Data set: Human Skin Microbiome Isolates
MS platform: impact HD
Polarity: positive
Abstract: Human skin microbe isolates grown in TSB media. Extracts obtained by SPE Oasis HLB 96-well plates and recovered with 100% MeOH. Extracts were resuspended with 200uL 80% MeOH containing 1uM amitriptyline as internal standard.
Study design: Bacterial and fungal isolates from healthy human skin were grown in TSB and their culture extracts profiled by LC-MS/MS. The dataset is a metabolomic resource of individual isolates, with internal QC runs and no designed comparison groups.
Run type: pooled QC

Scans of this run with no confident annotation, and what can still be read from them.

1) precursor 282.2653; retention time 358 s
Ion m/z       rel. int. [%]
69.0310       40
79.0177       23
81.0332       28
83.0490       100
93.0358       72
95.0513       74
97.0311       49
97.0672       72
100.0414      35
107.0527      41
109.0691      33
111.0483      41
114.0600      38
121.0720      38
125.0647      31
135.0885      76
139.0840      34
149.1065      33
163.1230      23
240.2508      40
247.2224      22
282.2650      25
Unknown.

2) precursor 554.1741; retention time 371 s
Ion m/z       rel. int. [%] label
73.0084       14
207.0126      11
223.0443      84
224.0453      21
225.0243      63            C10H10ClN2S+
226.0245      10
227.0212      7             C9H8ClN2O3+
266.9837      19
281.0370      21
284.9955      66
285.9953      16
286.9942      8
297.0696      8
299.0486      77
300.0491      20
301.0465      10
303.0080      9
355.0600      100
356.0616      40
357.0575      21
359.0187      6
371.0919      14
Best ion formula, uncertain: C26H29ClN7O3S+. This ion alone may not settle the call. Confidence 0.66.

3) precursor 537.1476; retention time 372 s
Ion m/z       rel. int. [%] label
73.0086       14
91.0223       8
167.0308      8
207.0129      10
223.0445      52            C14H9NS+•
224.0444      12
225.0250      47            C10H10ClN2S+
226.0250      9
266.9831      26
267.9832      9             C11H7ClNO3S+
281.0365      16
284.9957      68
285.9965      17
286.9948      11
299.0484      60
300.0490      18
301.0484      9             C14H10ClN4O2+
303.0052      9             C8H8ClN6O3S+
355.0602      100
356.0610      40
357.0573      20
371.0910      16
Best ion formula, uncertain: C26H26ClN6O3S+. This ion alone may not settle the call. Confidence 0.65.

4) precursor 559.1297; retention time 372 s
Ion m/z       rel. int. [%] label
73.0093       1
207.0138      2
223.0445      8
224.0446      4
225.0259      8
226.0267      4
227.0224      5
268.9801      2             C13H7ClNaOS+
282.0389      2
283.0351      3
284.9956      7
285.9958      4
286.9943      6             C10H5ClN4NaO3+
299.0498      9
300.0494      5
301.0468      8
302.0478      2
355.0591      4
356.0615      3             C18H15ClN3OS+
357.0573      12
358.0566      3
559.1299      100           precursor
Best ion formula, uncertain: C26H25ClN6NaO3S+. A better scan would help confirm this. Confidence 0.69.
Candidates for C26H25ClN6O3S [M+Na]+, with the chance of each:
  N#CCCN(C1CCCC1)S(=O)(=O)c1ccc(Nc2ncc3c(n2)-c2ccc(Cl)cc2NC(=O)C3)cc1 (8%)
  [C-]#[N+]CCN(C1CCCC1)S(=O)(=O)c1ccc(Nc2ncc3c(n2)-c2ccc(Cl)cc2NC(=O)C3)cc1 (3%)
  not listed (89%)

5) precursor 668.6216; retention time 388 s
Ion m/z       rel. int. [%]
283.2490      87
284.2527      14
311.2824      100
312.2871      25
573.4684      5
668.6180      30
Best ion formula, uncertain: C41H82NO5+. A better scan would help confirm this.

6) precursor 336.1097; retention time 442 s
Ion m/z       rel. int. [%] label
83.0525       11
95.0494       6             C6H7O+
97.0663       5
308.0782      13            C15H10N5O3+
336.1093      100           precursor
C17H14N5O3+; most likely C17H13N5O3 as [M+H]+. No structure assigned. A better scan would help confirm this. Confidence 0.78.

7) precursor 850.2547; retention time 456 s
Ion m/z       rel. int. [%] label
167.0309      8
223.0446      25            C7H11O8+
225.0249      12            C6H9O9+
281.0365      10
284.9952      20
297.0695      9
299.0485      38
300.0512      11
301.0459      8
341.0070      8
355.0600      100
356.0608      37
357.0601      21            C18H13O8+
359.0187      37
360.0195      10
371.0924      34            C23H15O5+
372.0933      10
373.0826      8
429.0813      27            C21H17O10+
430.0833      10
431.0793      7
445.1142      7             C22H21O10+
Best ion formula, uncertain: C42H44NO18+. This ion alone may not settle the call. Confidence 0.77.

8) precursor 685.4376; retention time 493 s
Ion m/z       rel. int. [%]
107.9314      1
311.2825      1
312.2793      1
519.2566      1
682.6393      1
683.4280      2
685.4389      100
Composition C42H63NaO4P+; not identified further. This ion alone may not settle the call.

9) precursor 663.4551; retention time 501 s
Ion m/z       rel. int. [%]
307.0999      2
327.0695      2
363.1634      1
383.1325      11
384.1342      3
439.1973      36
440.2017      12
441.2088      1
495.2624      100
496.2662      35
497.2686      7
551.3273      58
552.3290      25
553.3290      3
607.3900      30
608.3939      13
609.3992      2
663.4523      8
Composition C42H64O4P+; not identified further. A better scan would help confirm this.

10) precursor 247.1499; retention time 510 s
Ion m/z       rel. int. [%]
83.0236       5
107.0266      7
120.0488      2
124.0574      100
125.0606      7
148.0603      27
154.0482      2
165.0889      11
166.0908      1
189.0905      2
No annotation.

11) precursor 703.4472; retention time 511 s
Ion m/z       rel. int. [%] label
107.9333      4
196.9716      5
359.0245      4
383.1375      4
439.1956      15
495.2113      4
495.2629      100           C28H41NaO4P+
496.2628      11
551.3284      95            C34H48O4P+
552.3288      5
607.3900      65
608.4023      4
663.4572      55
701.4039      7
703.4499      10            precursor
Best ion formula, uncertain: C42H65NaO5P+. Confidence 0.87.

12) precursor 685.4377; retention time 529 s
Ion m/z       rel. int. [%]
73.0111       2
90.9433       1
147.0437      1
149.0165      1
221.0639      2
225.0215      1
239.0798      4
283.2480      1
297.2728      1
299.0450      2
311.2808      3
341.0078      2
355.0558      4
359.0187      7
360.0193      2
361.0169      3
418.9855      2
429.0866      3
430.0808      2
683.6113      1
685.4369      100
Best ion formula, uncertain: C42H63NaO4P+. This ion alone may not settle the call.

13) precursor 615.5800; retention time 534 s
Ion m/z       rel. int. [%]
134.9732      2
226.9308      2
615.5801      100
Best ion formula, uncertain: C38H76N2NaO2+. A better scan would help confirm this.

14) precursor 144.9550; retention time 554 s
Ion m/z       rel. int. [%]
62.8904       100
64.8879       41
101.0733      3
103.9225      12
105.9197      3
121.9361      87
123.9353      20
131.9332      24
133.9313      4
Reads as inorganic or metal-containing ion. Confidence 0.80.

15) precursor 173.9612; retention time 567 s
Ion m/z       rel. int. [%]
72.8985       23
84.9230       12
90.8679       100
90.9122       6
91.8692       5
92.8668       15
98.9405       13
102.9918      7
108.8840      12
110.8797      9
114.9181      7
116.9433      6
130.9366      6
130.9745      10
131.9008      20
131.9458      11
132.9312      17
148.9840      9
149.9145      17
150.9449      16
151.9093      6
Reads as inorganic or metal-containing ion. Confidence 0.80.
